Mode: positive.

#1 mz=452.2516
195.1105;100 "C8H16N2NaO2+",
195.1820;2,
280.1313;10,
420.2256;2,
452.2522;28 "C24H35N3NaO4+ precursor"
Result: Tentative composition C24H35N3NaO4+. tR 534 s.

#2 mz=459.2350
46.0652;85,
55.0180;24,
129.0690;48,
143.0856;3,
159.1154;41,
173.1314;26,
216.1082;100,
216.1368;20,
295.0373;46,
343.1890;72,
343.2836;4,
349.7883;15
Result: Small ions: 173.1314 C13H17+, 129.0690 C10H9+, 55.0180 C3H3O+, 46.0652 C2H8N+. tR 544 s.

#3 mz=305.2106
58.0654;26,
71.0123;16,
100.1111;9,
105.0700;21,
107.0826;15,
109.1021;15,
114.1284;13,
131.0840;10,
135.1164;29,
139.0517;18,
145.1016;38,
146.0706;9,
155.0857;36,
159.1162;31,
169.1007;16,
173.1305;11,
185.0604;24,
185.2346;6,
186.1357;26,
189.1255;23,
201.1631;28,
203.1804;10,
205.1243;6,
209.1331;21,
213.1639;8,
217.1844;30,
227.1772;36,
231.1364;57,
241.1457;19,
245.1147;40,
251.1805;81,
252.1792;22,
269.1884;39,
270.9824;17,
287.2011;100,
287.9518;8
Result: The ion is C19H29O3+. tR 525 s.

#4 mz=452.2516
195.1099;100 "C8H16N2NaO2+",
195.1676;2,
196.1095;20 "C12H15NNa+",
280.1275;34 "C13H18N3O4+",
347.1704;20,
405.1589;1
Result: Tentative composition C24H35N3NaO4+. A better scan would help confirm this. tR 539 s.

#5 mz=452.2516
140.0682;2,
195.1102;100 "C8H16N2NaO2+",
195.1624;2,
225.1144;1,
280.1300;10 "C16H19NNaO2+",
306.1810;1,
452.2512;29 "C24H35N3NaO4+ precursor"
Result: Tentative composition C24H35N3NaO4+. A better scan would help confirm this. tR 538 s.

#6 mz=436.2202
84.0808;3,
86.0954;7 "C5H12N+",
102.0900;3,
144.0420;4 "C7H7NNaO+",
173.1348;3,
177.0976;6,
178.0840;79 "C8H13NNaO2+",
178.1530;1,
178.8674;1,
195.1093;19 "C8H16N2NaO2+",
196.0934;7 "C8H15NNaO3+",
199.1449;6,
215.1813;7,
220.1100;14 "C14H15NNa+",
238.0857;1,
263.1145;18 "C15H16N2NaO+",
263.1468;1,
264.0986;28 "C15H15NNaO2+",
265.1068;3,
281.1267;21 "C17H17N2O2+",
282.1061;2,
346.2175;6,
372.2038;2,
418.2080;46 "C23H29N3NaO3+ (loss of H2O)",
418.4614;2,
419.2321;4,
436.2208;100 "C23H31N3NaO4+ precursor"
Result: Tentative composition C23H31N3NaO4+. tR 545 s.

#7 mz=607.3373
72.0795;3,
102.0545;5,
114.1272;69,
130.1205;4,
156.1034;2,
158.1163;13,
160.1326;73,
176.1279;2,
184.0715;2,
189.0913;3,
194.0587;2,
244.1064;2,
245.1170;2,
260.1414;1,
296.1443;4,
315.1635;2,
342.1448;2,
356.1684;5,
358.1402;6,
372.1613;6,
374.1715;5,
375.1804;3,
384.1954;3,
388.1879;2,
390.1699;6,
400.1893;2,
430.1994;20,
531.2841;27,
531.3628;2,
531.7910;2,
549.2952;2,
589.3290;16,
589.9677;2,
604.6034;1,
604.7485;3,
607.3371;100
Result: Small ions: 160.1326 C8H18NO2+, 114.1272 C7H16N+, 102.0545 C4H8NO2+. tR 533 s.

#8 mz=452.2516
195.1107;100 "C8H16N2NaO2+",
195.1812;2,
280.1310;11 "C16H19NNaO2+",
452.2516;30 "C24H35N3NaO4+ precursor"
Result: Tentative composition C24H35N3NaO4+. tR 530 s.

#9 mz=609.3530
69.0677;2,
72.0801;2,
102.0545;80 "C4H8NO2+",
114.0940;2,
114.1270;63 "C7H16N+",
130.0650;2,
130.1225;3,
137.0941;2,
144.0795;2,
145.0645;2,
149.0581;2,
151.0744;2,
158.0892;2,
158.1185;33,
159.0795;3,
160.1329;100 "C8H18NO2+",
160.1992;2,
161.0597;2,
170.0969;4,
172.0751;3,
172.1112;1,
173.0951;2,
194.0945;2,
198.0933;2,
211.1097;1,
218.0955;2,
243.1009;1,
301.1408;2,
328.1729;2,
344.1645;2,
356.1618;7,
358.1814;5,
374.1745;9 "C24H24NO3+",
416.2183;5,
533.2996;2,
591.3461;1
Result: The ion is C35H49N2O7+. A better scan would help confirm this. tR 518 s.

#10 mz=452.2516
82.0253;13 "C2H5NNaO+",
83.0853;10 "C6H11+",
83.1171;15,
128.1061;17 "C7H14NO+",
195.1104;100 "C8H16N2NaO2+",
195.1788;1,
420.2244;15 "C23H31N3NaO3+ (loss of CH4O)"
Result: Tentative composition C24H35N3NaO4+. A better scan would help confirm this. tR 544 s.

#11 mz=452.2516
73.0395;21 "C2H5N2O+",
140.0654;14,
177.0992;12 "C8H14N2NaO+",
195.1099;100 "C8H16N2NaO2+",
195.1715;2,
196.1141;5,
346.3069;14,
379.0170;3
Result: Tentative composition C24H35N3NaO4+. A better scan would help confirm this. tR 538 s.

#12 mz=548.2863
44.0428;6,
85.0381;9,
107.0473;35 "C5H5N3+•",
130.0649;26 "C9H8N+",
136.0755;100 "C8H10NO+",
141.1231;5,
147.0778;11 "C8H9N3+•",
159.0906;58 "C10H11N2+",
171.1019;8 "C9H15O3+",
171.1526;13,
172.1518;6,
186.1272;49 "C13H16N+",
187.0860;27 "C11H11N2O+",
191.0815;40 "C10H11N2O2+",
191.2093;3,
199.0875;5,
199.1422;16,
213.1377;18 "C14H17N2+",
225.1342;12 "C10H17N4O2+",
235.1441;19 "C13H19N2O2+",
241.1306;20,
244.1040;13 "C8H14N5O4+",
248.1229;5 "C9H18N3O5+",
258.1590;54 "C15H20N3O+",
258.7413;5,
260.1086;6,
269.1294;15,
274.1136;5 "C9H16N5O5+",
285.1115;10 "C17H17O4+",
286.1572;7 "C21H20N+",
287.1515;3,
297.0908;14 "C21H13O2+",
441.1818;4,
453.9333;7,
484.7196;8,
485.8539;6
Result: Tentative composition C30H38N5O5+. tR 530 s.

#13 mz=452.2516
80.0088;10,
83.0477;81,
86.0982;29,
127.0526;27,
128.1063;51 "C7H14NO+",
140.0699;31 "C7H10NO2+",
140.0822;9 "C6H10N3O+",
150.0502;58 "C3H8N3O4+",
151.1101;87 "C8H13N3+•",
156.0998;17 "C6H15NNaO2+",
158.0950;84 "C11H12N+",
167.8580;16,
170.0951;32 "C12H12N+",
183.1011;68 "C10H15O3+",
183.1302;6,
183.9624;6,
195.1090;13 "C8H16N2NaO2+",
196.1112;100 "C14H14N+",
198.0888;17 "C11H13NNaO+",
209.1331;50,
226.0684;10,
236.1170;11 "C15H14N3+",
279.1121;48,
279.2059;4 "C16H27N2O2+",
306.0662;53,
422.2295;8
Result: Tentative composition C24H35N3NaO4+. A better scan would help confirm this. tR 525 s.

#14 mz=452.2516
128.1081;11,
172.1116;12 "C12H14N+",
172.1460;2,
175.0741;17 "C11H11O2+",
177.0930;2,
194.2267;6,
195.1105;100 "C8H16N2NaO2+",
195.2493;6,
196.0768;7,
196.0965;1,
200.1067;8 "C13H14NO+",
212.1097;11
Result: Tentative composition C24H35N3NaO4+. A better scan would help confirm this. tR 534 s.

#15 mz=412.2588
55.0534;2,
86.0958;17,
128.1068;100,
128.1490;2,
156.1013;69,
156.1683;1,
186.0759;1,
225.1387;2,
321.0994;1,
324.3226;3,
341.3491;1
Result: Tentative formulas, best first: C24H34N3O3+, score 0.89. If right, neutral C24H33N3O3, [M+H]+. Assuming C24H34N3O3+: assigned ions: 156.1013 C8H14NO2+, 128.1068 C7H14NO+, 86.0958 C5H12N+. tR 540 s.

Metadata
Species: Aspergillus section Flavi
Mass spectrometer: Agilent Quadrupole Time-of-Flight LC/MS
Sample metadata: material: agar culture plugs; medium: Czapek yeast agar (CYA); time: 7 days; extract: isopropanol:ethyl acetate (1:3) with 1% formic acid
Dataset: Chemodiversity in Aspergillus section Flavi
